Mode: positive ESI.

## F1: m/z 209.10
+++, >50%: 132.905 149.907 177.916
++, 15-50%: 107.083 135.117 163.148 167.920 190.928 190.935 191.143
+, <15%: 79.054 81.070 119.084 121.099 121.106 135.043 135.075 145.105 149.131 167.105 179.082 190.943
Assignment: Likely inorganic or metal-containing ion. RT 12.2 min.

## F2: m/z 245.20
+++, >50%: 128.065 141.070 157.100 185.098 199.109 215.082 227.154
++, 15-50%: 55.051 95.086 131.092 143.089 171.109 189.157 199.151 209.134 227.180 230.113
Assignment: Low-mass fragments fit 95.086 C7H11+. RT 12.2 min.

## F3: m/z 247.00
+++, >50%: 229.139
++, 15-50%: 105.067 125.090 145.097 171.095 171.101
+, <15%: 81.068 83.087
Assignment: No annotation. RT 12.2 min.

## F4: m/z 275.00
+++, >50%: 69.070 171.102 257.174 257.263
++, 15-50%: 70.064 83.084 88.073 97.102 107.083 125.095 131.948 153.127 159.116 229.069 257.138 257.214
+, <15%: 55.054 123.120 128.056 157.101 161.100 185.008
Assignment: Low-mass fragments fit 69.070 C5H9+, 55.054 C4H7+. RT 12.2 min.

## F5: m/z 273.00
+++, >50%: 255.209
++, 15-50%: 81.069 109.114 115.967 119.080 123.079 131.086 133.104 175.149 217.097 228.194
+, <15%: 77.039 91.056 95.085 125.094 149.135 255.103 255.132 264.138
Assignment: Unknown. RT 12.2 min.

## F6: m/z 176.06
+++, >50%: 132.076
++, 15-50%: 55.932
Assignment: Likely inorganic or metal-containing ion. A better scan would help confirm this. RT 12.2 min.

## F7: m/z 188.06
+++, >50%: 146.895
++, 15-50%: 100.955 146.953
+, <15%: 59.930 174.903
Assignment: Likely inorganic or metal-containing ion. A better scan would help confirm this. RT 12.2 min.

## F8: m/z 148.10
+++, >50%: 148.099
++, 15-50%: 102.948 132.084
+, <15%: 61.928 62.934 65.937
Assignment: Likely inorganic or metal-containing ion. A better scan would help confirm this. RT 12.2 min.

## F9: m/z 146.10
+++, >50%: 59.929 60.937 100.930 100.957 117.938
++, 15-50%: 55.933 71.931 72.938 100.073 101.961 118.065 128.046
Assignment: Likely inorganic or metal-containing ion. RT 12.2 min.

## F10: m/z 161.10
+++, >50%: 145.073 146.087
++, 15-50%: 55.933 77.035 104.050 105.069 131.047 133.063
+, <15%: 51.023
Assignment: Likely inorganic or metal-containing ion. A better scan would help confirm this. RT 12.2 min.

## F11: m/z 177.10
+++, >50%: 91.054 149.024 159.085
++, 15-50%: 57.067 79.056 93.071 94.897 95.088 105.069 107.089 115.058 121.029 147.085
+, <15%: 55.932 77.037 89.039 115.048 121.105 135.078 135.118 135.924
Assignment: Likely inorganic or metal-containing ion. A better scan would help confirm this. RT 12.2 min.

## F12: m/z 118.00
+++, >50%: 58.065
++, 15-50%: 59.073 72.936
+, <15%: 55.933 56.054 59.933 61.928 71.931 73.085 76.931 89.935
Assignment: Likely inorganic or metal-containing ion. A better scan would help confirm this. RT 12.2 min.

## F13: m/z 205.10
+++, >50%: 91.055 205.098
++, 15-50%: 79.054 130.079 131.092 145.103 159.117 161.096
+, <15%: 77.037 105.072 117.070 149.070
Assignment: Low-mass fragments fit 117.070 C9H9+, 79.054 C6H7+. RT 12.2 min.

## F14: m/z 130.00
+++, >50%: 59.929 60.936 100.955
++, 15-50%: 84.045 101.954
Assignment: Likely inorganic or metal-containing ion. RT 12.2 min.

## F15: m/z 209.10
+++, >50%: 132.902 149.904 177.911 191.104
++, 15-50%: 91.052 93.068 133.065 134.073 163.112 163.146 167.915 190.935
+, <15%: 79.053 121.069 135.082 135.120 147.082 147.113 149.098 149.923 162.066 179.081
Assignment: Likely inorganic or metal-containing ion. A better scan would help confirm this. RT 12.2 min.

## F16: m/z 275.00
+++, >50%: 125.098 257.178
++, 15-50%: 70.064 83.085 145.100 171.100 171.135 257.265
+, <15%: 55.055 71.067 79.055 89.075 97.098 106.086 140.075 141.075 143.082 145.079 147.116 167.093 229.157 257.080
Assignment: Unknown. RT 12.2 min.

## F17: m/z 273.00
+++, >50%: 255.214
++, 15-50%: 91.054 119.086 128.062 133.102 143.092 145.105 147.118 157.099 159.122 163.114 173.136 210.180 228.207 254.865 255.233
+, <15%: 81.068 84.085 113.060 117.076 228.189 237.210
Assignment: No annotation. RT 12.2 min.

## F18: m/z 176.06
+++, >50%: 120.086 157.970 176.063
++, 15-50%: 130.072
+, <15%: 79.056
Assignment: Likely inorganic or metal-containing ion. A better scan would help confirm this. RT 12.2 min.

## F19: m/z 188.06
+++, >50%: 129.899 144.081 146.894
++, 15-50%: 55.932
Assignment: Likely inorganic or metal-containing ion. A better scan would help confirm this. RT 12.2 min.

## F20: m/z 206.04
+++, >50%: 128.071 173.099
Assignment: Likely inorganic or metal-containing ion. A better scan would help confirm this. RT 12.2 min.

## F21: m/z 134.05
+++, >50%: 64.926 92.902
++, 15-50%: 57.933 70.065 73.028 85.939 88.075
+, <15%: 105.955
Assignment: Likely inorganic or metal-containing ion. RT 12.2 min.

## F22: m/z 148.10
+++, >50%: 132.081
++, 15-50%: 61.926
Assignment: Likely inorganic or metal-containing ion. A better scan would help confirm this. RT 12.2 min.

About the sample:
Organism or sample type: Mus musculus
Acquired on: ABI Sciex 5600 TripleTOF
Genotype: Ahr heterozygous (Ahr+/-)
Material: serum
Treatment: none (chow diet)
Sample: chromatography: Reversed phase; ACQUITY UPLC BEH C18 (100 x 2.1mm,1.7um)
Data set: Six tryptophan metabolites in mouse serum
